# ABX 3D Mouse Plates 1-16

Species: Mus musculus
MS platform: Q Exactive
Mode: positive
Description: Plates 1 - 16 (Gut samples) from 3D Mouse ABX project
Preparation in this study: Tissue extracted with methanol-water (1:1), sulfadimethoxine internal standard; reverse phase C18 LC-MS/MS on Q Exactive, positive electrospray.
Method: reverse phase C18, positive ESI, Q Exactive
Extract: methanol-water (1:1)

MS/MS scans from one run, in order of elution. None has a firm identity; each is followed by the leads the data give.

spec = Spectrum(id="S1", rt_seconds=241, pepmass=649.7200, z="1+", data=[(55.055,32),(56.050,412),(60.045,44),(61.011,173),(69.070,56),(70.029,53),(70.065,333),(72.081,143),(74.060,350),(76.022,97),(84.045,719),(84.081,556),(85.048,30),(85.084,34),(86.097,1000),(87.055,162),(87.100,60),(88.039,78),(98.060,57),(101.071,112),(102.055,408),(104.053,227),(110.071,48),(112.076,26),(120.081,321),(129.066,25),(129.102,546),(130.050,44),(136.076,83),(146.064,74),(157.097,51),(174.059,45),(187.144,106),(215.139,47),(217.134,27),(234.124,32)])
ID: Small ions: 157.097 C7H13N2O2+, 136.076 C8H10NO+, 129.102 C6H13N2O+, 120.081 C8H10N+, 102.055 C4H8NO2+, 101.071 C4H9N2O+, 98.060 C5H8NO+, 88.039 C3H6NO2+, 87.055 C3H7N2O+, 86.097 C5H12N+, 84.081 C5H10N+, 84.045 C4H6NO+, 74.060 C3H8NO+, 72.081 C4H10N+, 70.065 C4H8N+, 70.029 C3H4NO+, 69.070 C5H9+, 56.050 C3H6N+. Commonly read as 120.081 (phenylalanine immonium), 86.097 (leucine or isoleucine immonium), 84.081 (lysine or pipecolate immonium), though other structures fit.

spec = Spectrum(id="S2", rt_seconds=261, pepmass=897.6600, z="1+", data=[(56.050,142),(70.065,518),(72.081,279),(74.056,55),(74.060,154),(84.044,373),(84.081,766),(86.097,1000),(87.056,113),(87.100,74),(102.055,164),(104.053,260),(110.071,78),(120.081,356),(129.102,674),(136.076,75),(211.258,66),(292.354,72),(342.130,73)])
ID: Small ions: 136.076 C8H10NO+, 129.102 C6H13N2O+, 120.081 C8H10N+, 110.071 C5H8N3+, 102.055 C4H8NO2+, 87.056 C3H7N2O+, 86.097 C5H12N+, 84.081 C5H10N+, 84.044 C4H6NO+, 74.060 C3H8NO+, 72.081 C4H10N+, 70.065 C4H8N+, 56.050 C3H6N+. Commonly read as 120.081 (phenylalanine immonium), 86.097 (leucine or isoleucine immonium), 84.081 (lysine or pipecolate immonium), though other structures fit.

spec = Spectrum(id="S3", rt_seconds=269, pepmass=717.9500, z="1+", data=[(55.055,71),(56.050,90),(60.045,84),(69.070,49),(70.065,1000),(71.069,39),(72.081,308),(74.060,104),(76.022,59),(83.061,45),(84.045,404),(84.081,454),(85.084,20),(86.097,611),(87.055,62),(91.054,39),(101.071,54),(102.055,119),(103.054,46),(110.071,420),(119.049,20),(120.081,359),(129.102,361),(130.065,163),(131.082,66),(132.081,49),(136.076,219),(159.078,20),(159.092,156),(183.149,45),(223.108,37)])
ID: Small ions: 159.092 C10H11N2+, 136.076 C8H10NO+, 131.082 C5H11N2O2+, 130.065 C9H8N+, 129.102 C6H13N2O+, 120.081 C8H10N+, 110.071 C5H8N3+, 102.055 C4H8NO2+, 101.071 C4H9N2O+, 87.055 C3H7N2O+, 86.097 C5H12N+, 84.081 C5H10N+, 84.045 C4H6NO+, 74.060 C3H8NO+, 72.081 C4H10N+, 70.065 C4H8N+, 60.045 C2H6NO+, 56.050 C3H6N+, 55.055 C4H7+. Commonly read as 159.092 (tryptophan immonium), 136.076 (tyrosine immonium), 130.065 (indole methylene), though other structures fit.

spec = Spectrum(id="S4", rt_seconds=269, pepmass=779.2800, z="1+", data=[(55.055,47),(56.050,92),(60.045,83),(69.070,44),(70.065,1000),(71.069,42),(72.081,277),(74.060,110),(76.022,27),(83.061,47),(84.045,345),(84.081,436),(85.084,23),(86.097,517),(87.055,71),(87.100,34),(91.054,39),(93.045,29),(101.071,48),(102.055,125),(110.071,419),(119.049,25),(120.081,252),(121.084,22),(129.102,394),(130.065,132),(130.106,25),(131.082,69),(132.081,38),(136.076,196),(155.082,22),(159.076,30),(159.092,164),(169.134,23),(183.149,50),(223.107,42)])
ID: Small ions: 159.092 C10H11N2+, 136.076 C8H10NO+, 131.082 C5H11N2O2+, 130.065 C9H8N+, 129.102 C6H13N2O+, 120.081 C8H10N+, 110.071 C5H8N3+, 102.055 C4H8NO2+, 87.055 C3H7N2O+, 86.097 C5H12N+, 84.081 C5H10N+, 84.045 C4H6NO+, 74.060 C3H8NO+, 72.081 C4H10N+, 70.065 C4H8N+, 60.045 C2H6NO+, 56.050 C3H6N+. Commonly read as 159.092 (tryptophan immonium), 136.076 (tyrosine immonium), 120.081 (phenylalanine immonium), though other structures fit.

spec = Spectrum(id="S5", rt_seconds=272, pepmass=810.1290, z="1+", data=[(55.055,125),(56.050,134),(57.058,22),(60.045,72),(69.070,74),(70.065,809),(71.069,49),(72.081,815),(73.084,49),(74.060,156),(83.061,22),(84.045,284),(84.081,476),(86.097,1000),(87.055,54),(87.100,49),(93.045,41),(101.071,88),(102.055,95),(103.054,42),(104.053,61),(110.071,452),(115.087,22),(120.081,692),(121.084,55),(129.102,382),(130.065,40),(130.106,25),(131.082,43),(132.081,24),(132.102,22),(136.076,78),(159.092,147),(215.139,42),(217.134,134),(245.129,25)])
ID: Small ions: 159.092 C10H11N2+, 136.076 C8H10NO+, 129.102 C6H13N2O+, 120.081 C8H10N+, 110.071 C5H8N3+, 102.055 C4H8NO2+, 101.071 C4H9N2O+, 87.055 C3H7N2O+, 86.097 C5H12N+, 84.081 C5H10N+, 84.045 C4H6NO+, 74.060 C3H8NO+, 72.081 C4H10N+, 70.065 C4H8N+, 69.070 C5H9+, 60.045 C2H6NO+, 56.050 C3H6N+, 55.055 C4H7+. Commonly read as 120.081 (phenylalanine immonium), 110.071 (histidine immonium), 86.097 (leucine or isoleucine immonium), though other structures fit.

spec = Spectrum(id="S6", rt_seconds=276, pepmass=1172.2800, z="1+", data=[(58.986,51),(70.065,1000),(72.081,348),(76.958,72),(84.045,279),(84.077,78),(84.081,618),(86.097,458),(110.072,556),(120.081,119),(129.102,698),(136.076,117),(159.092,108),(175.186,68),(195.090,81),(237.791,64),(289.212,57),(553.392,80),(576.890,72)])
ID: Small ions: 159.092 C10H11N2+, 136.076 C8H10NO+, 129.102 C6H13N2O+, 120.081 C8H10N+, 110.072 C5H8N3+, 86.097 C5H12N+, 84.081 C5H10N+, 84.045 C4H6NO+, 72.081 C4H10N+, 70.065 C4H8N+. Commonly read as 110.072 (histidine immonium), 86.097 (leucine or isoleucine immonium), 84.081 (lysine or pipecolate immonium), though other structures fit.

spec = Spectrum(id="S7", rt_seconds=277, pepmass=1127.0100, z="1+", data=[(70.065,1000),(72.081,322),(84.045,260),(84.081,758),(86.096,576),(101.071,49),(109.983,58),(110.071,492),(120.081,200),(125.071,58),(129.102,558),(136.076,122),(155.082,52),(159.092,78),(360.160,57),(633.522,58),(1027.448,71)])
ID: Small ions: 159.092 C10H11N2+, 155.082 C7H11N2O2+, 136.076 C8H10NO+, 129.102 C6H13N2O+, 125.071 C6H9N2O+, 120.081 C8H10N+, 110.071 C5H8N3+, 86.096 C5H12N+, 84.081 C5H10N+, 84.045 C4H6NO+, 72.081 C4H10N+, 70.065 C4H8N+. Commonly read as 120.081 (phenylalanine immonium), 110.071 (histidine immonium), 86.096 (leucine or isoleucine immonium), though other structures fit.

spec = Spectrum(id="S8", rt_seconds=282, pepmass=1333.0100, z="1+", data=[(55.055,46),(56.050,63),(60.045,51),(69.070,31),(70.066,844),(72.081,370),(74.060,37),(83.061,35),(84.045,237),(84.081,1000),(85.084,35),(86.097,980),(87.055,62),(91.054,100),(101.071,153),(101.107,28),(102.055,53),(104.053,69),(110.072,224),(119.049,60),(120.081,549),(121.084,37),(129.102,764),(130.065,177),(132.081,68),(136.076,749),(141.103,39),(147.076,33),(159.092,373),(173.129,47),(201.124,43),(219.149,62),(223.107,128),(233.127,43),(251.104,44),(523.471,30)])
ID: Small ions: 159.092 C10H11N2+, 136.076 C8H10NO+, 132.081 C9H10N+, 130.065 C9H8N+, 129.102 C6H13N2O+, 120.081 C8H10N+, 110.072 C5H8N3+, 102.055 C4H8NO2+, 101.071 C4H9N2O+, 91.054 C7H7+, 87.055 C3H7N2O+, 86.097 C5H12N+, 84.081 C5H10N+, 84.045 C4H6NO+, 72.081 C4H10N+, 70.066 C4H8N+, 60.045 C2H6NO+, 56.050 C3H6N+. Commonly read as 159.092 (tryptophan immonium), 136.076 (tyrosine immonium), 130.065 (indole methylene), though other structures fit.

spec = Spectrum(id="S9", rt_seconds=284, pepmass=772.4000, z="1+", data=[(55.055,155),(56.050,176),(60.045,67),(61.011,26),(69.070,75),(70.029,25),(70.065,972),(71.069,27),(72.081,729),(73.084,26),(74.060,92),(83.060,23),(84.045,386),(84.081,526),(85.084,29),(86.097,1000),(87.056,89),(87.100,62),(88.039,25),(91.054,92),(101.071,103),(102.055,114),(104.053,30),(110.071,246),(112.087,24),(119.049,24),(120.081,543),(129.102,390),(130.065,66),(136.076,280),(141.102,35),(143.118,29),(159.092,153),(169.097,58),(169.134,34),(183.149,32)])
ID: Small ions: 169.097 C8H13N2O2+, 159.092 C10H11N2+, 136.076 C8H10NO+, 130.065 C9H8N+, 129.102 C6H13N2O+, 120.081 C8H10N+, 110.071 C5H8N3+, 102.055 C4H8NO2+, 101.071 C4H9N2O+, 91.054 C7H7+, 87.056 C3H7N2O+, 86.097 C5H12N+, 84.081 C5H10N+, 84.045 C4H6NO+, 74.060 C3H8NO+, 72.081 C4H10N+, 70.065 C4H8N+, 69.070 C5H9+, 60.045 C2H6NO+, 56.050 C3H6N+, 55.055 C4H7+. Commonly read as 159.092 (tryptophan immonium), 136.076 (tyrosine immonium), 120.081 (phenylalanine immonium), though other structures fit.

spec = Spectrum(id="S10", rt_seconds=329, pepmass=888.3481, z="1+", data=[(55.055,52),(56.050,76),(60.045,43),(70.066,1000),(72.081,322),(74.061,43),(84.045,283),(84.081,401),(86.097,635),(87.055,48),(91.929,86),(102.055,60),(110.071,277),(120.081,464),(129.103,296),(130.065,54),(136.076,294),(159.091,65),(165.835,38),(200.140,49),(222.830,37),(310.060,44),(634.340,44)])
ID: Small ions: 159.091 C10H11N2+, 136.076 C8H10NO+, 130.065 C9H8N+, 129.103 C6H13N2O+, 120.081 C8H10N+, 110.071 C5H8N3+, 102.055 C4H8NO2+, 86.097 C5H12N+, 84.081 C5H10N+, 84.045 C4H6NO+, 72.081 C4H10N+, 70.066 C4H8N+, 56.050 C3H6N+, 55.055 C4H7+. Commonly read as 136.076 (tyrosine immonium), 120.081 (phenylalanine immonium), 110.071 (histidine immonium), though other structures fit.
